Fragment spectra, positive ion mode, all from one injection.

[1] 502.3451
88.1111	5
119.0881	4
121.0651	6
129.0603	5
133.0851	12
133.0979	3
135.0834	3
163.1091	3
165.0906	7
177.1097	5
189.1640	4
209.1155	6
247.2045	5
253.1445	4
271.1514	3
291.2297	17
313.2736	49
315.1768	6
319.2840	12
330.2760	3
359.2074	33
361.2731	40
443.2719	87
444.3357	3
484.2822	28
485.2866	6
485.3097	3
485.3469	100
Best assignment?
Neutral losses: C3H9N to 443.2719. Small ions: 88.1111 C5H14N+. No confident formula. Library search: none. Elutes at 1.5 min.

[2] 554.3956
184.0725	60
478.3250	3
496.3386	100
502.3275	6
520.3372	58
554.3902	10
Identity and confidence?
Best ion formula, uncertain: C26H57N3O7P+. This scan alone may not settle the call. Elutes at 1.6 min.

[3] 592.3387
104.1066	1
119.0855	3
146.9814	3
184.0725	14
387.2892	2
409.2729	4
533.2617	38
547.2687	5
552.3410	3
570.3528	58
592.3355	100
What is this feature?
Neutral losses: C3H9N to 533.2617. Best ion formula, uncertain: C30H52NNaO7P+. Elutes at 1.6 min.

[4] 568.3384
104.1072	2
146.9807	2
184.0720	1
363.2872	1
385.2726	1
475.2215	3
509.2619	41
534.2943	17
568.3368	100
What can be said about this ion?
Neutral losses: C3H9N to 509.2619. Tentatively the lipid LPC 20:3 (C28H52NO7P, [M+Na]+). Elutes at 1.6 min.

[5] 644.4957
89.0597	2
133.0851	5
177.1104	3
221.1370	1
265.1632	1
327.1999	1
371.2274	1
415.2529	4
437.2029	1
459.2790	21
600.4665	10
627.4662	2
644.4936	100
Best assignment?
Neutral losses: NH3 to 627.4662. C32H70NO11+; most likely C32H66O11 as [M+NH4]+. No structure assigned. Elutes at 1.6 min.
Ranked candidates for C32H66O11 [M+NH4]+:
- CCCCCCCCCCCCOCCOCCOCCOCCOCCOCCOCCOCCOCCOCCO (49%)
- other (51%)

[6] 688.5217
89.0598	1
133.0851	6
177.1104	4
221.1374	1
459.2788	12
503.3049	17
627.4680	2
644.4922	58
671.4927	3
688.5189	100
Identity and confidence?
Best ion formula, uncertain: C34H74NO12+. This scan alone may not settle the call. Elutes at 1.6 min.

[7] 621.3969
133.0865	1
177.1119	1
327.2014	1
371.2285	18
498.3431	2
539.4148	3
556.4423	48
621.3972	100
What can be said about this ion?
Best ion formula, uncertain: C30H62KO10+. Another ion of the same compound would help confirm this. Elutes at 1.7 min.

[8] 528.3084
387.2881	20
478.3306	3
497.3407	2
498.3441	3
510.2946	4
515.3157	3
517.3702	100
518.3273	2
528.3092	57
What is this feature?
Neutral losses: C2H8NO4P to 387.2881. Composition C27H47NO7P+; not identified further. This scan alone may not settle the call. Much of the strong signal is not assigned to this ion. Elutes at 1.7 min.

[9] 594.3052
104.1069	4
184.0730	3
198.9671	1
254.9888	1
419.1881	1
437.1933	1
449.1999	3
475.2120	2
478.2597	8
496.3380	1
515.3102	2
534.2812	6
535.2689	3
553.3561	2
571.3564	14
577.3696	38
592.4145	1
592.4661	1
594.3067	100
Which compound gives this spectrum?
Neutral losses: C2H4O2 to 534.2812. Small ions: 104.1069 C5H14NO+. No confident formula. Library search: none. Elutes at 1.7 min.

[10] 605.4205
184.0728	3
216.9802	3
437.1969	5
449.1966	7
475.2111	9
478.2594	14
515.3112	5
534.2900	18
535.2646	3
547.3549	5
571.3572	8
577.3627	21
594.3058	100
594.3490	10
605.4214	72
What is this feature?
Best ion formula, uncertain: C30H62NaO10+. Another ion of the same compound would help confirm this. Much of the strong signal is not assigned to this ion. Elutes at 1.7 min.

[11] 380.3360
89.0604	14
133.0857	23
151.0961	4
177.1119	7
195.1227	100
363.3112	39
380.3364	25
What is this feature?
Likely 3,6,9,12-Tetraoxatetracosan-1-ol, CCCCCCCCCCCCOCCOCCOCCOCCO or a close isomer (C20H42O5, [M+NH4]+). Likely class: Organooxygen compounds. Elutes at 1.8 min.
Ranked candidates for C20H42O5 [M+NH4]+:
- 3,6,9,12-Tetraoxatetracosan-1-ol, CCCCCCCCCCCCOCCOCCOCCOCCO (79%)
- 2-[2-[2-[2-(3-methylundecoxy)ethoxy]ethoxy]ethoxy]ethanol, CCCCCCCCC(C)CCOCCOCCOCCOCCO (4%)
- other (17%)

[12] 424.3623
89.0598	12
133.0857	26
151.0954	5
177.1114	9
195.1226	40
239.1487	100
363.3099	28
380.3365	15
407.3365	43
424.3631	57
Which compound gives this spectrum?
Neutral losses: NH3 to 407.3365. Likely Laureth-5, CCCCCCCCCCCCOCCOCCOCCOCCOCCO or a close isomer (C22H46O6, [M+NH4]+). Likely class: Organooxygen compounds. Elutes at 1.8 min.
Ranked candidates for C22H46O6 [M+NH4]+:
- Laureth-5, CCCCCCCCCCCCOCCOCCOCCOCCOCCO (76%)
- CCCCCCCCCCC(C)OCCOCCOCCOCCOCCO (4%)
- other (20%)

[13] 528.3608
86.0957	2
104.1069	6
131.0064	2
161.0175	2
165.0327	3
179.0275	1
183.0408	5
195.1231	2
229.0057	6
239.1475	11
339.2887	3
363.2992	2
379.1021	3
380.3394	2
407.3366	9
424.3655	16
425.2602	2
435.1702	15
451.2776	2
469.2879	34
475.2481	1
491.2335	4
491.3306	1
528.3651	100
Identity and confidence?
Neutral losses: C3H9N to 469.2879. Small ions: 104.1069 C5H14NO+. Possible markers: 104.1069 (choline). No confident formula. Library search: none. Elutes at 1.8 min.

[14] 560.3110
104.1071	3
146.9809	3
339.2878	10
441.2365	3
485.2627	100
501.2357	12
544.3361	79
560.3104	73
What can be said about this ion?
Neutral losses: C3H9N to 501.2357. Likely the lipid LPC 18:1 (C26H52NO7P, [M+K]+). This scan alone may not settle the call. Elutes at 1.9 min.

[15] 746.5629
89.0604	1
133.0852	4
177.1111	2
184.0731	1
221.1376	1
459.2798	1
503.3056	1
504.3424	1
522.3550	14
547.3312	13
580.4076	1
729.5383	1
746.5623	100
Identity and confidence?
Neutral losses: NH3 to 729.5383. C37H80NO13+; most likely C37H76O13 as [M+NH4]+. No structure assigned. This scan alone may not settle the call. Elutes at 1.9 min.
Ranked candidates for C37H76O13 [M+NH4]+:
- CCCCCCCCCCCCCOCCOCCOCCOCCOCCOCCOCCOCCOCCOCCOCCOCCO (9%)
- CCCCCCCCCCCC(C)OCCOCCOCCOCCOCCOCCOCCOCCOCCOCCOCCOCCO (in silico) (4%)
- other (87%)

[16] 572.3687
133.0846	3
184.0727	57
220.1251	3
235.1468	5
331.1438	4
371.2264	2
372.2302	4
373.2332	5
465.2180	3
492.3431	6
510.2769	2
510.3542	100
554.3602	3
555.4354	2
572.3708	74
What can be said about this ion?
Composition C30H55NO7P+; not identified further. This scan alone may not settle the call. Elutes at 1.9 min.

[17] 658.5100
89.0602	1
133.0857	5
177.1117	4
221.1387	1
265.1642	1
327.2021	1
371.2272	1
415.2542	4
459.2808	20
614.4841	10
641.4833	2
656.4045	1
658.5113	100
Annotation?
Neutral losses: NH3 to 641.4833. C33H72NO11+; most likely C33H68O11 as [M+NH4]+. No structure assigned. This scan alone may not settle the call. Elutes at 1.9 min.
Ranked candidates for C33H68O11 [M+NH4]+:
- CCCCCCCCCCCC(C)OCCOCCOCCOCCOCCOCCOCCOCCOCCOCCO (22%)
- C13-Alcohol-10-ethoxylate, CCCCCCCCCCCCCOCCOCCOCCOCCOCCOCCOCCOCCOCCOCCO (8%)
- other (70%)

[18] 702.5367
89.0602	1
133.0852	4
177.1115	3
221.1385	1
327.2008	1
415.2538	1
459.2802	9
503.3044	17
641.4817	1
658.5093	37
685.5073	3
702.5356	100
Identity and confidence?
Best ion formula, uncertain: C35H76NO12+. The call may need more than this one scan. Elutes at 2.0 min.

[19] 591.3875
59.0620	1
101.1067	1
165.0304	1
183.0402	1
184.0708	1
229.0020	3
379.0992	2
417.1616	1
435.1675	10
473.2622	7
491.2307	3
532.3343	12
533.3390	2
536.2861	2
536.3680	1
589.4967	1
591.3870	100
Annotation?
Best ion formula, uncertain: C29H60KO9+. Another ion of the same compound would help confirm this. Elutes at 2.0 min.

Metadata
Source: Mus musculus
Study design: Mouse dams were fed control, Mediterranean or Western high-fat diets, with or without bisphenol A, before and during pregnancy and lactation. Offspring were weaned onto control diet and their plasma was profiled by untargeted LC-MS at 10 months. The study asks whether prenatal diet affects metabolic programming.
Sample: material: plasma; time: 10 months; treatment: maternal Mediterranean diet plus BPA
Dataset: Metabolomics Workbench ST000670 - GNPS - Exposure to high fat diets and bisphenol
